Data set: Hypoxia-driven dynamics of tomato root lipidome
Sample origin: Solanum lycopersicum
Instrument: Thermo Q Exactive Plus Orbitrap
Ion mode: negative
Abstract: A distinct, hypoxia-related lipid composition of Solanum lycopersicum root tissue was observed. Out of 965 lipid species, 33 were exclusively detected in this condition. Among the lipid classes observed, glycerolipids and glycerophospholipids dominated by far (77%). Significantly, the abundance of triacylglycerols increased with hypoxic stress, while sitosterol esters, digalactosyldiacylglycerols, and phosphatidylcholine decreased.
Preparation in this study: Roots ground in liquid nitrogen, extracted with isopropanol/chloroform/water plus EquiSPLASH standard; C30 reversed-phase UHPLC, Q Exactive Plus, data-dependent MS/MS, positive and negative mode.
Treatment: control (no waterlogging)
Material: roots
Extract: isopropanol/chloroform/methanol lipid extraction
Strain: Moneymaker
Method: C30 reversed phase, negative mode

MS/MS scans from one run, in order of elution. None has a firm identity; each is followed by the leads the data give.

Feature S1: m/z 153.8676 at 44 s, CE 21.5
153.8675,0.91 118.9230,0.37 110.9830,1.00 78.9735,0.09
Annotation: Reads as inorganic or metal-containing ion. This scan alone may not settle the call. Estimated probability 0.78.

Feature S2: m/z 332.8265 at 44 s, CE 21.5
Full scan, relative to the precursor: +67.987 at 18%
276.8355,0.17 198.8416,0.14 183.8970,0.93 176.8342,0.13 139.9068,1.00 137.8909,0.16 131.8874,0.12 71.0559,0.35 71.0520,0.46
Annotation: Reads as inorganic or metal-containing ion. Estimated probability 0.80.

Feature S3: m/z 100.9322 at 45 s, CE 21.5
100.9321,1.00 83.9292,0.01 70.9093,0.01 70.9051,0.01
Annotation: Reads as inorganic or metal-containing ion. This scan alone may not settle the call. Estimated probability 0.77.

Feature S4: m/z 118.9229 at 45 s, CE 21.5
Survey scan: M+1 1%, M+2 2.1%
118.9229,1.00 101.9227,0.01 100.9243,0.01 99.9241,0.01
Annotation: Reads as inorganic or metal-containing ion. Estimated probability 0.80.

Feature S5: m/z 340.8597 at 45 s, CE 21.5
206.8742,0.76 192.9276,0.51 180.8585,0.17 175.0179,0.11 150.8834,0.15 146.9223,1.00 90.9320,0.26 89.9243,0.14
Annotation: Reads as inorganic or metal-containing ion. Estimated probability 0.80.

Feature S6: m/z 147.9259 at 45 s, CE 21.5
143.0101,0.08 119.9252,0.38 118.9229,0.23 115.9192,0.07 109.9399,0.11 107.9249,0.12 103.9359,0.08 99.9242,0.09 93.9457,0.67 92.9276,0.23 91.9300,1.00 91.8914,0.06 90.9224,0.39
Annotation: Reads as inorganic or metal-containing ion. Estimated probability 0.80. The spectrum may be mixed.

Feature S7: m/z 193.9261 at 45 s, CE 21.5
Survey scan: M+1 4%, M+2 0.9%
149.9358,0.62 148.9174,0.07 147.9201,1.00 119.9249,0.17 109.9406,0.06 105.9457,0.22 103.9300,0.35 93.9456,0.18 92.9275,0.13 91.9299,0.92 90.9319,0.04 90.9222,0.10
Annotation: Reads as inorganic or metal-containing ion. Estimated probability 0.80.

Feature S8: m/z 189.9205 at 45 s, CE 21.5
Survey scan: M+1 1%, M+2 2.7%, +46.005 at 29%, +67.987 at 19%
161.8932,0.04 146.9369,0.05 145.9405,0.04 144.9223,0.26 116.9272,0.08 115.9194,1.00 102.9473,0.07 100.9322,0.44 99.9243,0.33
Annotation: Reads as inorganic or metal-containing ion. Estimated probability 0.80.

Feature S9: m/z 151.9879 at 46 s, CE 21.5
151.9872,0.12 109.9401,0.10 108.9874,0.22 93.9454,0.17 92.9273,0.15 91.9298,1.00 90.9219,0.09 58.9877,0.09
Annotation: Reads as inorganic or metal-containing ion. Estimated probability 0.80.

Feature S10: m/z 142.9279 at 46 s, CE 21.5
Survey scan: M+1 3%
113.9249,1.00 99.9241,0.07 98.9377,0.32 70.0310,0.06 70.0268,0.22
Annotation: Reads as inorganic or metal-containing ion. This scan alone may not settle the call. Estimated probability 0.78.

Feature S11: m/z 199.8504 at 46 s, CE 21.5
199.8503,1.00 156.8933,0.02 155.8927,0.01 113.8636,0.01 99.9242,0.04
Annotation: Reads as inorganic or metal-containing ion. Estimated probability 0.65.

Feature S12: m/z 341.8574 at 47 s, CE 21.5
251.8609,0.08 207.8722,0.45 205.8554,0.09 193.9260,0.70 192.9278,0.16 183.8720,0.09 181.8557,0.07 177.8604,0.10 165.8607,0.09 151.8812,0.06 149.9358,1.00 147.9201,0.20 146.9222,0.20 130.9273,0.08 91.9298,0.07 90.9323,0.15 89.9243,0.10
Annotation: Reads as inorganic or metal-containing ion. Estimated probability 0.80.

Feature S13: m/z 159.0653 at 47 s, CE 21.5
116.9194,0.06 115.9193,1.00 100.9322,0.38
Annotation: Reads as inorganic or metal-containing ion. Estimated probability 0.80. The spectrum may be mixed.

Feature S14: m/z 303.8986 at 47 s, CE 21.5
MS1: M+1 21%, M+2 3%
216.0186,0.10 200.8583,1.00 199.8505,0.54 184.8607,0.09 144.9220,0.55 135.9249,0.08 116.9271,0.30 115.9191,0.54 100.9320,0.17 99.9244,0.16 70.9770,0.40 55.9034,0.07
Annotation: Reads as inorganic or metal-containing ion. Estimated probability 0.80.

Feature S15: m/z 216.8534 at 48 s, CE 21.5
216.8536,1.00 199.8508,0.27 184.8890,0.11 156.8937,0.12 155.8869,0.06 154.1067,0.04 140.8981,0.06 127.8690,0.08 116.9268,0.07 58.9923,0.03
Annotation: Reads as inorganic or metal-containing ion. Estimated probability 0.80.
